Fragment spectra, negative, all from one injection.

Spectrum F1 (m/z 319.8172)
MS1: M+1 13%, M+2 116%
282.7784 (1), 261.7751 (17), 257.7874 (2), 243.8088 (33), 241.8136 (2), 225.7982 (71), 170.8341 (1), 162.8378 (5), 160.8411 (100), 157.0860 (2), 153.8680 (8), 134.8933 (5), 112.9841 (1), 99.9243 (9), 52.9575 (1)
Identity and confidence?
Likely inorganic or metal-containing ion. Retention 71 s. CE 21.5.

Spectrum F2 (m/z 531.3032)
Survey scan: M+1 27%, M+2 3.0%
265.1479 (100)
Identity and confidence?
Composition C24H51O8S2-; not identified further. Likely class: Organic sulfuric acids and derivatives. Another ion of the same compound would help confirm this. Retention 69 s. CE 21.5.
Assigned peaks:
  265.1479: C12H25O4S-

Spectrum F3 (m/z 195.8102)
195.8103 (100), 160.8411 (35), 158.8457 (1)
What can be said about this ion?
Likely inorganic or metal-containing ion. A better scan would help confirm this. Retention 70 s. CE 21.5.

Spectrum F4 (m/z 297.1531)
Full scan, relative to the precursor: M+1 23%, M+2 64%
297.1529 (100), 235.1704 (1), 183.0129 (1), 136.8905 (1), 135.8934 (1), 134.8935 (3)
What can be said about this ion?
Ion formula probably C16H25O3S-. Retention 70 s. CE 21.5.

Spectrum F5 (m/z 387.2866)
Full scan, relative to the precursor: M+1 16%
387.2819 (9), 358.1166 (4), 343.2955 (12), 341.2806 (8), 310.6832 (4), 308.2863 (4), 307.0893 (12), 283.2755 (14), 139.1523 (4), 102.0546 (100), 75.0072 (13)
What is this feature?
Ion formula probably C20H39N2O5-. Retention 69 s. CE 21.5.

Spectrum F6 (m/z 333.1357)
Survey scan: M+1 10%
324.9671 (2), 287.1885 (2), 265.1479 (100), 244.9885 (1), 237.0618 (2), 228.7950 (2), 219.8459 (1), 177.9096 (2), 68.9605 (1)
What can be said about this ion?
[M-H+HCOONa]- of C12H26O4S; probably Dodecyl sulfate, CCCCCCCCCCCCOS(=O)(=O)O or a near isomer. Likely class: Organic sulfuric acids and derivatives. Another ion of the same compound would help confirm this. Retention 71 s. CE 21.5.
Assigned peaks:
  265.1479: C12H25O4S-

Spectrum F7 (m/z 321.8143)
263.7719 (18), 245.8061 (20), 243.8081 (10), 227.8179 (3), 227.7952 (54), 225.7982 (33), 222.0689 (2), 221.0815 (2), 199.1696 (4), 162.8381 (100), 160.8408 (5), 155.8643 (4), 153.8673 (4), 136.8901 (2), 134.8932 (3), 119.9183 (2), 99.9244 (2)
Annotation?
Likely inorganic or metal-containing ion. Retention 71 s. CE 21.5.

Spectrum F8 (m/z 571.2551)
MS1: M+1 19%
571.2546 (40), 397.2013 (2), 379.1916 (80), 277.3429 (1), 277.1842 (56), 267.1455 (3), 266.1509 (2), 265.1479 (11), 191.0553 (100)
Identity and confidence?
Ion formula probably C31H39O10-. Retention 69 s. CE 21.5.
Assigned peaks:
  191.0553: C7H11O6-
  379.1916: C24H27O4-
  571.2546: C31H39O10- precursor

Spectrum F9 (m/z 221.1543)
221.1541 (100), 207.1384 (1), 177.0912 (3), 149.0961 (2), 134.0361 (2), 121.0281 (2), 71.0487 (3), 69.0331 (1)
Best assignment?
Ion formula probably C14H21O2-. A better scan would help confirm this. The spectrum may be mixed. Retention 68 s. CE 21.5.

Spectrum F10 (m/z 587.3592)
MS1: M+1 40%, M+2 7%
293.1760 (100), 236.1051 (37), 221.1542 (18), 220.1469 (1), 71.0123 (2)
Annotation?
Ion formula probably C34H51O8-. Retention 67 s. CE 21.5.
Assigned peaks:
  221.1542: C14H21O2-
  236.1051: C13H16O4-•
  293.1760: C17H25O4-

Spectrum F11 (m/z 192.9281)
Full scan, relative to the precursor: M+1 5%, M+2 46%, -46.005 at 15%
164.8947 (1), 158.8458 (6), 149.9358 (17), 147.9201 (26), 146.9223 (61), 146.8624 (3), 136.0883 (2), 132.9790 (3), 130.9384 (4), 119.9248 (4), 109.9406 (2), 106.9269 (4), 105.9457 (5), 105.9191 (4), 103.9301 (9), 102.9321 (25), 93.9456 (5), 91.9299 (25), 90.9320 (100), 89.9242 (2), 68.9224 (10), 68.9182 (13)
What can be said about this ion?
Likely inorganic or metal-containing ion. Retention 69 s. CE 21.5.

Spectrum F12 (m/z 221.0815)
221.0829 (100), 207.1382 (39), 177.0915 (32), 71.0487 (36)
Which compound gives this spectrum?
Composition C12H13O4-; not identified further. A better scan would help confirm this. The spectrum may be mixed. Retention 70 s. CE 21.5.

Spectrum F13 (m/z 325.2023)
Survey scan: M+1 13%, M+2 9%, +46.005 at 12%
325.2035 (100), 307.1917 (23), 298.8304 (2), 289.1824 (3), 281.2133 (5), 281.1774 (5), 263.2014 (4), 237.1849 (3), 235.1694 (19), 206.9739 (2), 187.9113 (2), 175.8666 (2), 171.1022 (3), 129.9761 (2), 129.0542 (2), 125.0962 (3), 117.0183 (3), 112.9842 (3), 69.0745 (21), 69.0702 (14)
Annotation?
Ion formula probably C18H29O5-. Retention 67 s. CE 21.5.
Assigned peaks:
  69.0702: C5H9-
  117.0183: C4H5O4-
  125.0962: C8H13O-
  171.1022: C9H15O3-
  235.1694: C15H23O2-
  263.2014: C17H27O2-
  307.1917: C18H27O4-
  325.2035: C18H29O5- precursor
Structure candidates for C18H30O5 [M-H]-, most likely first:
  3-[3-(2-carboxyethyl)-2-oxocyclododecyl]propanoic acid, O=C(O)CCC1CCCCCCCCCC(CCC(=O)O)C1=O (8%)
  CCC(O)C1CC(C=CC=CCCCCCCCC(=O)O)OO1 (7%)
  CCC=CCC1C(O)CC(O)C1C=CC(O)CCCCC(=O)O (6%)
  something else (79%)

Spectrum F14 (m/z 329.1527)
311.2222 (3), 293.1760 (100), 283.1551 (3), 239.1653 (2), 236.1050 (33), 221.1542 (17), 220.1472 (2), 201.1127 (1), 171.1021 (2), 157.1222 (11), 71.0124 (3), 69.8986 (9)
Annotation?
Ion C17H26ClO4-, likely [M+Cl]- of C17H26O4; structure open. The spectrum may be mixed. Retention 68 s. CE 21.5.
Assigned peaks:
  221.1542: C14H21O2-
  293.1760: C17H25O4-

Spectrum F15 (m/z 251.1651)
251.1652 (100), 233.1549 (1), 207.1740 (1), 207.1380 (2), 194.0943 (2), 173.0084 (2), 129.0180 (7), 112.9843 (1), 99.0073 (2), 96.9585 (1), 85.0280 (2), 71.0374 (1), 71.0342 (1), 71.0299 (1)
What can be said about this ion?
Composition C15H23O3-; not identified further. The spectrum may be mixed. Retention 68 s. CE 21.5.

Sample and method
Source: Solanum lycopersicum
Mass spectrometer: Thermo Q Exactive Plus Orbitrap
Extract: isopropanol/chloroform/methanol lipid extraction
Treatment: control (no waterlogging)
Strain: Moneymaker
Method: C30 reversed phase, negative mode
Material: roots
This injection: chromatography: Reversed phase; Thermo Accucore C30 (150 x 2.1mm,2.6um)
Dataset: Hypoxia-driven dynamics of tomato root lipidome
